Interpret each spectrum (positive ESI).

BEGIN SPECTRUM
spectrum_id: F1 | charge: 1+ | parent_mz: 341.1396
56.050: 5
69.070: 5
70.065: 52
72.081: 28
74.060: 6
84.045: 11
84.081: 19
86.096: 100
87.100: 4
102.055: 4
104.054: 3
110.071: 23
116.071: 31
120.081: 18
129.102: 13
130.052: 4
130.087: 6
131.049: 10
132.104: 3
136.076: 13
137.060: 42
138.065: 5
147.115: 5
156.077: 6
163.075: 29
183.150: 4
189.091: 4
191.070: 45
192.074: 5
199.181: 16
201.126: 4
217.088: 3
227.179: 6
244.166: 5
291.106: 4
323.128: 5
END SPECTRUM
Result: Small ions: 120.081 C8H10N+, 116.071 C5H10NO2+, 86.096 C5H12N+, 84.081 C5H10N+, 84.045 C4H6NO+, 74.060 C3H8NO+, 72.081 C4H10N+, 70.065 C4H8N+. Commonly read as 120.081 (phenylalanine immonium), 86.096 (leucine or isoleucine immonium), 84.081 (lysine or pipecolate immonium), though other structures fit. Observed at 2.1 min.

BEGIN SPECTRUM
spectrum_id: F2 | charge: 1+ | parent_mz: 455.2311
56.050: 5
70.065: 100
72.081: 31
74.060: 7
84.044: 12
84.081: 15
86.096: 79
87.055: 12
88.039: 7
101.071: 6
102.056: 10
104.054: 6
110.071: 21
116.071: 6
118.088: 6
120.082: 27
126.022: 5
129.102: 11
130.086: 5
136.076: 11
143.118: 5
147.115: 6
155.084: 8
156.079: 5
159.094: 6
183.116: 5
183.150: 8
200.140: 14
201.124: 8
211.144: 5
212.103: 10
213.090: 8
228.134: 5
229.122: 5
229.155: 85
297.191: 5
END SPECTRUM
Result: Small ions: 116.071 C5H10NO2+, 102.056 C4H8NO2+, 101.071 C4H9N2O+, 88.039 C3H6NO2+, 87.055 C3H7N2O+, 86.096 C5H12N+, 84.081 C5H10N+, 84.044 C4H6NO+, 74.060 C3H8NO+, 72.081 C4H10N+, 70.065 C4H8N+, 56.050 C3H6N+. Commonly read as 86.096 (leucine or isoleucine immonium), 84.081 (lysine or pipecolate immonium), 70.065 (proline immonium), though other structures fit. Observed at 2.5 min.

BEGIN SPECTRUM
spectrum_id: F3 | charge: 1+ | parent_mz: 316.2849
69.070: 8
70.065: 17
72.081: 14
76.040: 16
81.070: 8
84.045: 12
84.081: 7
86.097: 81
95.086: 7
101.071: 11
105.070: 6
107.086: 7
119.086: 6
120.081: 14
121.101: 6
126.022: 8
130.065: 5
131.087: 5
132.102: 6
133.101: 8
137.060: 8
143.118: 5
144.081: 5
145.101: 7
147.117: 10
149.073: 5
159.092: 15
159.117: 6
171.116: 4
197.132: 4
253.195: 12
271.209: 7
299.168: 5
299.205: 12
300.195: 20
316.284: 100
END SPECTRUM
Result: Best ion formula, uncertain: C18H38NO3+. Observed at 2.7 min.
Peaks:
- 69.070 = C5H9+
- 70.065 = C4H8N+
- 72.081 = C4H10N+
- 76.040 = C2H6NO2+
- 81.070 = C6H9+
- 84.045 = C4H6NO+
- 84.081 = C5H10N+
- 86.097 = C5H12N+
- 95.086 = C7H11+
- 105.070 = C8H9+
- 107.086 = C8H11+
- 119.086 = C9H11+
- 120.081 = C8H10N+
- 121.101 = C9H13+
- 132.102 = C6H14NO2+
- 133.101 = C10H13+
- 145.101 = C11H13+
- 147.117 = C11H15+
- 159.117 = C12H15+
- 316.284 = C18H38NO3+ precursor

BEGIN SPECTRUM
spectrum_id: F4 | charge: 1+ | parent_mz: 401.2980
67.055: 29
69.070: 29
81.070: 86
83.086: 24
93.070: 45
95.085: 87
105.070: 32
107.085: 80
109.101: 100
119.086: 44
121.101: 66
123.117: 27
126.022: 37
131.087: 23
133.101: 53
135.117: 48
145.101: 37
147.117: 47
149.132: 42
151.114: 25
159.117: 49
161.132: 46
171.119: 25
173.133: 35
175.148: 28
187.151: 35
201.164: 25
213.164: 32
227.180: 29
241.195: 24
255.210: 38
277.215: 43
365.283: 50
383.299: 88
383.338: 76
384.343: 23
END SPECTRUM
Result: Small ions: 173.133 C13H17+, 161.132 C12H17+, 159.117 C12H15+, 149.132 C11H17+, 147.117 C11H15+, 145.101 C11H13+, 135.117 C10H15+, 133.101 C10H13+, 123.117 C9H15+, 121.101 C9H13+, 119.086 C9H11+, 109.101 C8H13+, 107.085 C8H11+, 105.070 C8H9+, 95.085 C7H11+, 93.070 C7H9+, 83.086 C6H11+, 81.070 C6H9+, 69.070 C5H9+, 67.055 C5H7+. Observed at 4.6 min.

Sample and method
Sample origin: Mus musculus
MS platform: Q-Exactive
Preparation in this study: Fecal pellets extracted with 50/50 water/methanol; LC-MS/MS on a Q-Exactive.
Time: collection 6
Latitude and longitude as deposited: 32.84 N, 117.26 W
Setting: On counter
Genotype: LDLR knockout
Cage: 3
Medium: high-fat diet
Material: feces
Extract: 50/50 water/methanol
Treatment: room air control
Dose: 8 weeks
Project: Mouse Fecal Metabolites
